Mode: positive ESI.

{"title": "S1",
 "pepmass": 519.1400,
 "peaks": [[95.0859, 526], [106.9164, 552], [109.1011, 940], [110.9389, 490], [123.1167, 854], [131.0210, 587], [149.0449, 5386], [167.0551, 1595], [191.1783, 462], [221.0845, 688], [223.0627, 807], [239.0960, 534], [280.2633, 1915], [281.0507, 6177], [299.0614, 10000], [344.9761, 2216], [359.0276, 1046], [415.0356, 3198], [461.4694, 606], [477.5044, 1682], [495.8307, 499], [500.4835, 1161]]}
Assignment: By mass alone: 123.1167 C9H15+, 109.1011 C8H13+, 95.0859 C7H11+. Formula: undetermined. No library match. tR 56.2 min.

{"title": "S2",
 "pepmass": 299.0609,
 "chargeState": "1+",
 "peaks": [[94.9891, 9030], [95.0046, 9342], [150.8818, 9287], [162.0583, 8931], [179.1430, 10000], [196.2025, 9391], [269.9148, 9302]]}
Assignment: Ion formula probably C12H16N2O3PS+. tR 56.3 min.

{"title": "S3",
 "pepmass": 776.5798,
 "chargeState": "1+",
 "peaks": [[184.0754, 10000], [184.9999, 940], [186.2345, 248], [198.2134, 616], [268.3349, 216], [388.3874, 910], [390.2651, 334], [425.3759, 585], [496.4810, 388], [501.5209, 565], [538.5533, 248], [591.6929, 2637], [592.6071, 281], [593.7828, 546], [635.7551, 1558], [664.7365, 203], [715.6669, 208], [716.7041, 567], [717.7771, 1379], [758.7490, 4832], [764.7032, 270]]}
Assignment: Ion C42H83NO9P+, likely [M+H]+ of C42H82NO9P; structure open. Some main peaks are unassigned, so the spectrum may be mixed. tR 56.5 min.

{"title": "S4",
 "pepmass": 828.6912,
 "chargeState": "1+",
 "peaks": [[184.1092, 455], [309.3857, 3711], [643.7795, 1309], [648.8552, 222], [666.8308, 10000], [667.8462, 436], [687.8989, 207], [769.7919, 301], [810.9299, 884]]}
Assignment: Composition C48H94NO9+; not identified further. A better scan would help confirm this. Some main peaks are unassigned, so the spectrum may be mixed. tR 60.6 min.

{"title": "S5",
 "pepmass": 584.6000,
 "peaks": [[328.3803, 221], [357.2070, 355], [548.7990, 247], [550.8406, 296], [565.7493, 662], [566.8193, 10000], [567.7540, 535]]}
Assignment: Reads as inorganic or metal-containing ion. tR 61.8 min.

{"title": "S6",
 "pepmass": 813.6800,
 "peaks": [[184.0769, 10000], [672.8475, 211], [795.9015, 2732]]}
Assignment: Probably SM 42:2;O2, C47H93N2O6P, as [M+H]+. tR 62.2 min.

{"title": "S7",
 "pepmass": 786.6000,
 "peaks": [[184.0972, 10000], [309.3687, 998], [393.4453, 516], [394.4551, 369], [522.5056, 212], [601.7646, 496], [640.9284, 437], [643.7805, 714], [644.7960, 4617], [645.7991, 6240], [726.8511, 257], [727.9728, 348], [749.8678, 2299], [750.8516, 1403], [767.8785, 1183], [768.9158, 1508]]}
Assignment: Ion formula probably C44H85NO8P+. Some main peaks are unassigned, so the spectrum may be mixed. tR 63.1 min.

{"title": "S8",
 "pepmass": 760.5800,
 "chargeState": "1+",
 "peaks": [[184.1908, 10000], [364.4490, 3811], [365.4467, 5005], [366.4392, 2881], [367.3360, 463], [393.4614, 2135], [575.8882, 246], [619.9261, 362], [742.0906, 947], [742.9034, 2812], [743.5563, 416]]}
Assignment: Ion formula probably C42H83NO8P+. A better scan would help confirm this. Some main peaks are unassigned, so the spectrum may be mixed. tR 63.4 min.

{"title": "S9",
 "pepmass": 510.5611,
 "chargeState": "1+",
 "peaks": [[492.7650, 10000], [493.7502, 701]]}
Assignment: Composition C34H72NO+; not identified further. A better scan would help confirm this. tR 64.8 min.

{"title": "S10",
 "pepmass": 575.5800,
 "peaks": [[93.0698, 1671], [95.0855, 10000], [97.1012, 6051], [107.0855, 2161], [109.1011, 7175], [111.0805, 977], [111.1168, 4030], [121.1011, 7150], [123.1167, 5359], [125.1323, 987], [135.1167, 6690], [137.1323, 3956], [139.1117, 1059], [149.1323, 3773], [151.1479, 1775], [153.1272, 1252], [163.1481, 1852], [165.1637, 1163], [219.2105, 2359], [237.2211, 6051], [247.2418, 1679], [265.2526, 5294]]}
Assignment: By mass alone: 165.1637 C12H21+, 163.1481 C12H19+, 151.1479 C11H19+, 149.1323 C11H17+, 137.1323 C10H17+, 135.1167 C10H15+, 125.1323 C9H17+, 123.1167 C9H15+, 121.1011 C9H13+, 111.1168 C8H15+, 109.1011 C8H13+, 107.0855 C8H11+, 97.1012 C7H13+, 95.0855 C7H11+, 93.0698 C7H9+. Formula: undetermined. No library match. tR 65.5 min.

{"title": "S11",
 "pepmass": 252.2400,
 "peaks": [[98.0965, 376], [113.1073, 243], [138.1276, 836, "C9H16N+ (C6H14N2 lost)"], [140.1433, 10000, "C9H18N+ (C6H12N2 lost)"], [153.1385, 5107, "C9H17N2+ (C6H13N lost)"], [155.1541, 643, "C9H19N2+ (C6H11N lost)"], [180.1745, 1874, "C12H22N+ (C3H8N2 lost)"], [195.1853, 1541, "C12H23N2+ (C3H7N lost)"], [252.2435, 4009, "precursor"]]}
Assignment: Ion C15H30N3+, likely [M+H]+ of C15H29N3; structure open. tR 66.4 min.

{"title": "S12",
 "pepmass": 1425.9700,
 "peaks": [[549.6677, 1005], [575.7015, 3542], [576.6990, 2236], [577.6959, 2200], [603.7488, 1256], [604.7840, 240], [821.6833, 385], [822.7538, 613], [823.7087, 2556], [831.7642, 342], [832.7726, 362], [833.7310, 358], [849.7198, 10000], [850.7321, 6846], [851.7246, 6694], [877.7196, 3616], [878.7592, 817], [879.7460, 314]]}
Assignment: Ion formula probably C77H144NaO17P2+. A better scan would help confirm this. Some main peaks are unassigned, so the spectrum may be mixed. tR 66.9 min.

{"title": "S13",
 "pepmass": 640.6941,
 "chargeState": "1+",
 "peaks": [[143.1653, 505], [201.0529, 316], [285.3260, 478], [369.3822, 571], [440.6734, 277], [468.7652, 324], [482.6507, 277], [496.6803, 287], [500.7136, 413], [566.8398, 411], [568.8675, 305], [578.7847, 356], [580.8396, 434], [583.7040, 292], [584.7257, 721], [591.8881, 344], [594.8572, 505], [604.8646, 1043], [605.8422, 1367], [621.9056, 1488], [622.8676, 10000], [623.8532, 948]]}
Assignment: Reads as inorganic or metal-containing ion. tR 67.2 min.

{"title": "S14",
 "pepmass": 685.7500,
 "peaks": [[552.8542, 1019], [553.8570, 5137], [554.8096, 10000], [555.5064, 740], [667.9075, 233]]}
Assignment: Reads as inorganic or metal-containing ion. tR 67.4 min.

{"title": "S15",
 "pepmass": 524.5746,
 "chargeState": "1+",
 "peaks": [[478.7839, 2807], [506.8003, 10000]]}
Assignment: Ion formula probably C35H74NO+. A better scan would help confirm this. tR 69.4 min.

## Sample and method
Species: Homo sapiens
Mass spectrometer: LTQ Orbitrap Velos
Method: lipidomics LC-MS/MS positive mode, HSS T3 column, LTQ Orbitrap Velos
Treatment: mock infection
Material: primary human airway epithelial cells
Time: 36 h
Dataset: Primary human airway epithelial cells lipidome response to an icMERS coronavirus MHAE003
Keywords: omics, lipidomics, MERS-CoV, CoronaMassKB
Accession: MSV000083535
